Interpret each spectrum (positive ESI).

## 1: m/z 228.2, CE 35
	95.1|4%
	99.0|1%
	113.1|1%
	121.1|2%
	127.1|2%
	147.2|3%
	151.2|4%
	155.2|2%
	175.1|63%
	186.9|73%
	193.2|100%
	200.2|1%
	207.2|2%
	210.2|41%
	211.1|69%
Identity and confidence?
Ion formula probably C13H26NO2+. This scan alone may not settle the call. It comes off at 35.9 min.

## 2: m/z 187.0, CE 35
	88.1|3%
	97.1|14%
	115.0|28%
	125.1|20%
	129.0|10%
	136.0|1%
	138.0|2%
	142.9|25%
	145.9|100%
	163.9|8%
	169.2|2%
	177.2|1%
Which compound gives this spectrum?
Likely inorganic or metal-containing ion. This scan alone may not settle the call. (p = 0.78). It comes off at 35.9 min.

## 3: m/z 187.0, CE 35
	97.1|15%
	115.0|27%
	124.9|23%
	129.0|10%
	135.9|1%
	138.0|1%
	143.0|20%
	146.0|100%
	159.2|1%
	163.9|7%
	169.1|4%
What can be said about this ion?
Likely inorganic or metal-containing ion. This scan alone may not settle the call. (p = 0.78). It comes off at 35.9 min.

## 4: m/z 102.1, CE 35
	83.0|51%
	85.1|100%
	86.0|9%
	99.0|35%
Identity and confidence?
Ion formula probably C5H12NO+. It comes off at 35.9 min.

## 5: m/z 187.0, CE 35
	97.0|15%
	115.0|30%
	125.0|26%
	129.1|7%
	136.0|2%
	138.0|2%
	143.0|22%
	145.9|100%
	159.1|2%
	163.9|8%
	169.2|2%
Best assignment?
Likely inorganic or metal-containing ion. This scan alone may not settle the call. (p = 0.78). It comes off at 36.0 min.

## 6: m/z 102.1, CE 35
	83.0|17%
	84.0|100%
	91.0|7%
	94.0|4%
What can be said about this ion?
Ion formula probably C5H12NO+. It comes off at 36.0 min.

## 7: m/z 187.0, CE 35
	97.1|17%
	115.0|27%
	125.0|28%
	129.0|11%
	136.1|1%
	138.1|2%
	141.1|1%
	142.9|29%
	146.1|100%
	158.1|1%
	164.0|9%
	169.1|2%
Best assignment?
Likely inorganic or metal-containing ion. This scan alone may not settle the call. (p = 0.78). It comes off at 36.0 min.

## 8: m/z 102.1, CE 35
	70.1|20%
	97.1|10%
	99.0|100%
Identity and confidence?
Ion formula probably C5H12NO+. This scan alone may not settle the call. It comes off at 36.2 min.

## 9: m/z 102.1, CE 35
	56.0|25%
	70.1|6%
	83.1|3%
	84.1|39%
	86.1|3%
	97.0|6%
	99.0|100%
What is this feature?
Ion formula probably C5H12NO+. It comes off at 36.3 min.

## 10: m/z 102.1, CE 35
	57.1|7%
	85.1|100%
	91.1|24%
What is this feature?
Ion formula probably C5H12NO+. This scan alone may not settle the call. It comes off at 36.4 min.

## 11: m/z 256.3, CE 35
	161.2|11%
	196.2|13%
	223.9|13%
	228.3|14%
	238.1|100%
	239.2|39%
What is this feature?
Ion formula probably C17H38N+. This scan alone may not settle the call. It comes off at 37.1 min.

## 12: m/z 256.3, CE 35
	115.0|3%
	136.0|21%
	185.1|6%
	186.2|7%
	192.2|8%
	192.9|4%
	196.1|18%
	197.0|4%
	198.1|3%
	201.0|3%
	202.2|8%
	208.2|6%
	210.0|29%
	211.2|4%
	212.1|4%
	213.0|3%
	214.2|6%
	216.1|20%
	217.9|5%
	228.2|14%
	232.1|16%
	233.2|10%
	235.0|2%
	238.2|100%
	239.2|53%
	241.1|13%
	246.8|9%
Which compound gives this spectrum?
Ion formula probably C17H38N+. This scan alone may not settle the call. It comes off at 37.2 min.

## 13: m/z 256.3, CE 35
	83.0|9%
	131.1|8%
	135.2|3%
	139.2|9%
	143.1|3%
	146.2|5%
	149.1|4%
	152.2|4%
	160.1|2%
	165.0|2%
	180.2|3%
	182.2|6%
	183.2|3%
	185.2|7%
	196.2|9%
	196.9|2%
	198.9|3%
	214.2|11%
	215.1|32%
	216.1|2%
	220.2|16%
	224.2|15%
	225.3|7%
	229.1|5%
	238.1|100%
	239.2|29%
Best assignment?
Ion formula probably C17H38N+. This scan alone may not settle the call. It comes off at 37.3 min.

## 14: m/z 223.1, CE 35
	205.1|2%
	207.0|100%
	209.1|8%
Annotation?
Likely siloxane background ion. This scan alone may not settle the call. (p = 0.93). It comes off at 37.3 min.

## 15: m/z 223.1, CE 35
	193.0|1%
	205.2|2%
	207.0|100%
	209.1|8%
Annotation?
Likely siloxane background ion. This scan alone may not settle the call. (p = 0.93). It comes off at 37.4 min.

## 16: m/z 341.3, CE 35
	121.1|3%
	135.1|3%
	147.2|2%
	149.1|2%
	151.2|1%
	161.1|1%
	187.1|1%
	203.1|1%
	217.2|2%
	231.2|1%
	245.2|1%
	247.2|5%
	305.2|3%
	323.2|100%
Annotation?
Ion formula probably C20H37O2S+. This scan alone may not settle the call. It comes off at 37.4 min.

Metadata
Listed for the study as a whole: Physcomitrium patens, blank sample
Mass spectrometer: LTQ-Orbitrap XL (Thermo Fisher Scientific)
This injection: strain: Gransden; organism: Physcomitrium patens; treatment: 18O treatment; tissue: gametophore
Data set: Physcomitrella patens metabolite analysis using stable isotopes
